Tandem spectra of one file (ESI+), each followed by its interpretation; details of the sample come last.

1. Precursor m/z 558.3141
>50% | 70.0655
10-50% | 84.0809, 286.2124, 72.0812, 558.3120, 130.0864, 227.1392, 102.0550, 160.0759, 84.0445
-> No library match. No confident formula. By mass alone: 130.0864 C6H12NO2+, 102.0550 C4H8NO2+, 84.0809 C5H10N+, 84.0445 C4H6NO+, 72.0812 C4H10N+, 70.0655 C4H8N+. Often a marker: 84.0809 (lysine or pipecolate immonium), 84.0445 (glutamate or glutamine fragment), 70.0655 (proline immonium); isomers are possible. tR 0.4 min.

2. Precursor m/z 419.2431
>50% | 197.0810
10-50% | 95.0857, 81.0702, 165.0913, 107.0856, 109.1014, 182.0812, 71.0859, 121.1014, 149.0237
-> Best ion formula, uncertain: C24H35O6+. tR 5.5 min.
Annotated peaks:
  71.0859 C5H11+
  81.0702 C6H9+
  95.0857 C7H11+
  107.0856 C8H11+
  109.1014 C8H13+
  149.0237 C8H5O3+
  165.0913 C10H13O2+
  197.0810 C10H13O4+

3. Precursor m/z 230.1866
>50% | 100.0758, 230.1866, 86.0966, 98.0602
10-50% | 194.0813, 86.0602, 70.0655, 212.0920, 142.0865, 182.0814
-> Likely formula C11H23N3O2 ([M+H]+, ion C11H24N3O2+). tR 0.3 min.
Annotated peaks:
  70.0655 C4H8N+
  86.0602 C4H8NO+
  86.0966 C5H12N+
  98.0602 C5H8NO+
  100.0758 C5H10NO+
  142.0865 C7H12NO2+ (C4H12N2 lost)
  230.1866 C11H24N3O2+ (precursor)

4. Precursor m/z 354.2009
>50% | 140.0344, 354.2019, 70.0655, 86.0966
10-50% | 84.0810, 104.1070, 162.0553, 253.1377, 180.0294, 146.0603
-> Best ion formula, uncertain: C15H29N3NaO5+. This ion alone may not settle the call. tR 2.2 min.
Annotated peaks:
  70.0655 C4H8N+
  84.0810 C5H10N+
  86.0966 C5H12N+
  104.1070 C5H14NO+
  140.0344 C6H6NO3+
  146.0603 C9H8NO+
  162.0553 C9H8NO2+
  180.0294 C8H6NO4+
  354.2019 C15H29N3NaO5+ (precursor)

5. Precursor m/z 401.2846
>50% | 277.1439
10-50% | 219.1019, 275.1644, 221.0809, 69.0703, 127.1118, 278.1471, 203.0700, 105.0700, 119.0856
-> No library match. No confident formula. By mass alone: 127.1118 C8H15O+, 119.0856 C9H11+, 105.0700 C8H9+, 69.0703 C5H9+. tR 7.1 min.

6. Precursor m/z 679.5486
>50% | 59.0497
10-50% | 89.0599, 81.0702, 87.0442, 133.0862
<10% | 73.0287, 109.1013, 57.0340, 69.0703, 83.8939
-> Best ion formula, uncertain: C39H76NaO7+. tR 8.1 min.
Annotated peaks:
  57.0340 C3H5O+
  59.0497 C3H7O+
  69.0703 C5H9+
  73.0287 C3H5O2+
  81.0702 C6H9+
  87.0442 C4H7O2+
  109.1013 C8H13+

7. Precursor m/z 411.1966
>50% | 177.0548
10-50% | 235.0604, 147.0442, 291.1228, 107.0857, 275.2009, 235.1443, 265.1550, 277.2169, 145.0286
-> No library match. No confident formula. By mass alone: 107.0857 C8H11+. tR 3.1 min.

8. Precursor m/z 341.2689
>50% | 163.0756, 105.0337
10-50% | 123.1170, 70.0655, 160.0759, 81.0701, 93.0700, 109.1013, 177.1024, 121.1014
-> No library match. No confident formula. By mass alone: 123.1170 C9H15+, 109.1013 C8H13+, 93.0700 C7H9+, 81.0701 C6H9+, 70.0655 C4H8N+. Often a marker: 70.0655 (proline immonium); isomers are possible. tR 2.8 min.

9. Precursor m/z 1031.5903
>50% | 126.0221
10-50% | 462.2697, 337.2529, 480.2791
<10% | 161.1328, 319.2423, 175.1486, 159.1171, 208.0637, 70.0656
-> The ion is C52H91N2O14S2+. This scan alone may not settle the call. tR 3.1 min.
Annotated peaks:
  70.0656 C4H8N+
  126.0221 C2H8NO3S+
  159.1171 C12H15+
  161.1328 C12H17+
  175.1486 C13H19+
  208.0637 C7H14NO4S+
  462.2697 C22H40NO9+
  480.2791 C26H42NO5S+
Possible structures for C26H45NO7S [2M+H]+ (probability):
  30% taurohyocholic acid, CC(CCC(=O)NCCS(=O)(=O)O)C1CCC2C3C(O)C(O)C4CC(O)CCC4(C)C3CCC12C
  70% none of these

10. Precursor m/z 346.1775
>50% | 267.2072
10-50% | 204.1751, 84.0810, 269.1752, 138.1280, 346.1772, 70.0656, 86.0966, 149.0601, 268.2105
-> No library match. No confident formula. By mass alone: 138.1280 C9H16N+, 86.0966 C5H12N+, 84.0810 C5H10N+, 70.0656 C4H8N+. Often a marker: 84.0810 (lysine or pipecolate immonium); isomers are possible. tR 2.2 min.

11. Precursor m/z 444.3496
>50% | 151.0756
10-50% | 165.0913, 191.1069, 109.1014, 81.0702, 95.0856, 121.1013, 107.0856, 135.1169, 69.0703
-> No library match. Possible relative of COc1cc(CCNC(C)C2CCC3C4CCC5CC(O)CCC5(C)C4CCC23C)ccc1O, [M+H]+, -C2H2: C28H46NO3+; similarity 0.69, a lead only. Ranked ion formulas (unconfirmed): C25H50NO3S+, score 0.18. By mass alone: 165.0913 C10H13O2+, 151.0756 C9H11O2+, 135.1169 C10H15+, 109.1014 C8H13+, 107.0856 C8H11+, 95.0856 C7H11+, 81.0702 C6H9+, 69.0703 C5H9+. tR 6.4 min.

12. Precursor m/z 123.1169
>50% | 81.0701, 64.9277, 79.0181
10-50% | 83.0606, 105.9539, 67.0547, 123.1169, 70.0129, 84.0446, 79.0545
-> The ion is C9H15+. tR 5.2 min.

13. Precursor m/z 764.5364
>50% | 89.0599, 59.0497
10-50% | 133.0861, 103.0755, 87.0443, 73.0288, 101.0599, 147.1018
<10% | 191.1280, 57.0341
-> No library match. No confident formula. By mass alone: 147.1018 C7H15O3+, 133.0861 C6H13O3+, 103.0755 C5H11O2+, 101.0599 C5H9O2+, 89.0599 C4H9O2+, 87.0443 C4H7O2+, 73.0288 C3H5O2+, 59.0497 C3H7O+, 57.0341 C3H5O+. Often a marker: 133.0861 (polyethylene glycol unit), 89.0599 (polyethylene glycol unit); isomers are possible. tR 8.1 min.

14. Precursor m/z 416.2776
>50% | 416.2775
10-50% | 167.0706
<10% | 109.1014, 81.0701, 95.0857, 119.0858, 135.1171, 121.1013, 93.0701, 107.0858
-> Best ion formula, uncertain: C18H43NO7P+. This ion alone may not settle the call. tR 5.4 min.
Annotated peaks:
  81.0701 C6H9+
  93.0701 C7H9+
  95.0857 C7H11+
  107.0858 C8H11+
  109.1014 C8H13+
  119.0858 C9H11+
  135.1171 C10H15+
  167.0706 C9H11O3+
  416.2775 C18H43NO7P+ (precursor)

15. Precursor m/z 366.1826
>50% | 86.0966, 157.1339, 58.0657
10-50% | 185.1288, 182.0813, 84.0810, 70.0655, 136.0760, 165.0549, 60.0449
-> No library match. No confident formula. By mass alone: 157.1339 C8H17N2O+, 136.0760 C8H10NO+, 86.0966 C5H12N+, 84.0810 C5H10N+, 70.0655 C4H8N+, 60.0449 C2H6NO+, 58.0657 C3H8N+. Often a marker: 86.0966 (leucine or isoleucine immonium), 84.0810 (lysine or pipecolate immonium), 70.0655 (proline immonium); isomers are possible. tR 2.2 min.

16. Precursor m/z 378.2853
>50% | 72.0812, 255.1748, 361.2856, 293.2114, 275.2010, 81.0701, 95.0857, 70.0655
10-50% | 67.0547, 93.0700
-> Best ion formula, uncertain: C19H40NO6+. This ion alone may not settle the call. tR 4.2 min.
Annotated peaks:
  67.0547 C5H7+
  81.0701 C6H9+
  93.0700 C7H9+
  95.0857 C7H11+
  275.2010 C18H27O2+
  293.2114 C18H29O3+ (CH11NO3 lost)

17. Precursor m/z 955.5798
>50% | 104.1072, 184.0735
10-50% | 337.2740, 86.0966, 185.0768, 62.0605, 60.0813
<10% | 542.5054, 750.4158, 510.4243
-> Likely the lipid LPE 18:2 (C23H44NO7P, [2M+H]+). This ion alone may not settle the call. tR 4.9 min.
Annotated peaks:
  60.0813 C3H10N+
  62.0605 C2H8NO+
  86.0966 C5H12N+
  104.1072 C5H14NO+
  184.0735 C5H15NO4P+
  337.2740 C21H37O3+

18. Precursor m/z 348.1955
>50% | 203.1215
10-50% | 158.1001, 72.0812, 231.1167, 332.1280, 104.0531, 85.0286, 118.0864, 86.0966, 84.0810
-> [M+H]+ of C15H29N3O4S; a weak lead is Met-Val-Val, CSCCC(N)C(=O)NC(C(=O)NC(C(=O)O)C(C)C)C(C)C or something close to it. tR 2.2 min.
Annotated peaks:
  72.0812 C4H10N+
  84.0810 C5H10N+
  85.0286 C4H5O2+
  86.0966 C5H12N+
  104.0531 C4H10NS+
  118.0864 C5H12NO2+
  158.1001 C8H16NS+
  203.1215 C9H19N2OS+
  231.1167 C10H19N2O2S+
Possible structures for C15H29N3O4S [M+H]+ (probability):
  58% Met-Val-Val, CSCCC(N)C(=O)NC(C(=O)NC(C(=O)O)C(C)C)C(C)C
  42% none of these

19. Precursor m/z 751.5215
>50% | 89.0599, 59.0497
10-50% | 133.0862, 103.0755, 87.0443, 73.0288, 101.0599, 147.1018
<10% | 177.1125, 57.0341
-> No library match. Ranked ion formulas (unconfirmed): C39H75O13+, score 0.65; C40H71N4O9+, score 0.14. The first would be C39H74O13 as [M+H]+. If C39H75O13+: main product ions: 177.1125 C8H17O4+, 147.1018 C7H15O3+, 133.0862 C6H13O3+, 103.0755 C5H11O2+, 101.0599 C5H9O2+, 89.0599 C4H9O2+, 87.0443 C4H7O2+, 73.0288 C3H5O2+, 59.0497 C3H7O+, 57.0341 C3H5O+. tR 8.1 min.

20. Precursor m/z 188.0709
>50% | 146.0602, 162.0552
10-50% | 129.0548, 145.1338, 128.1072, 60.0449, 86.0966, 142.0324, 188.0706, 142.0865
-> The ion is C11H10NO2+. tR 0.8 min.

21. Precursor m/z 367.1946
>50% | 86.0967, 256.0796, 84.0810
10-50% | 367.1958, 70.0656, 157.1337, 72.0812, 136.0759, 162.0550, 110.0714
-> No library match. No confident formula. By mass alone: 157.1337 C8H17N2O+, 136.0759 C8H10NO+, 110.0714 C5H8N3+, 86.0967 C5H12N+, 84.0810 C5H10N+, 72.0812 C4H10N+, 70.0656 C4H8N+. Often a marker: 136.0759 (tyrosine immonium), 110.0714 (histidine immonium), 86.0967 (leucine or isoleucine immonium); isomers are possible. tR 2.0 min.

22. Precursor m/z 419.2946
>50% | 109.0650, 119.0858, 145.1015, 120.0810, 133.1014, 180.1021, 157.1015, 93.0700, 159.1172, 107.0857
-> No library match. Ranked ion formulas (unconfirmed): C29H39O2+, score 0.71; C21H43N2O4S+, score 0.28. If C29H39O2+: peaks explained: 159.1172 C12H15+, 157.1015 C12H13+, 145.1015 C11H13+, 133.1014 C10H13+, 119.0858 C9H11+, 109.0650 C7H9O+, 107.0857 C8H11+, 93.0700 C7H9+. tR 7.1 min.

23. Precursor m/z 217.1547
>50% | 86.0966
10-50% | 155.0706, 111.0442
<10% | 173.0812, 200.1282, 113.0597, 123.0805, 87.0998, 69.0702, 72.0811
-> Likely formula C10H20N2O3 ([M+H]+, ion C10H21N2O3+). tR 1.1 min.
Annotated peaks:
  69.0702 C5H9+
  86.0966 C5H12N+
  111.0442 C6H7O2+
  113.0597 C6H9O2+
  123.0805 C8H11O+ (C2H10N2O2 lost)
  200.1282 C10H18NO3+ (NH3 lost)

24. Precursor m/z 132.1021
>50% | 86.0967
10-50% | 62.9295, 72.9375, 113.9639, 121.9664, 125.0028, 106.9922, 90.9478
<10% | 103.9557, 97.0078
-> Likely formula C6H13NO2 ([M+H]+, ion C6H14NO2+). Some main peaks are unassigned, so the spectrum may be mixed. tR 9.8 min.

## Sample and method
Sample origin: Mus musculus
Instrument: Q Exactive
Study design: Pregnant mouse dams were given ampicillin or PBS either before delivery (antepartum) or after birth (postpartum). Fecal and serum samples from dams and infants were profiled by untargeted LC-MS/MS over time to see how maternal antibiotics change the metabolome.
Method: C18 positive mode DDA Q Exactive
Material: feces
Data set: Maternal Infant Mouse Antibiotics
Repository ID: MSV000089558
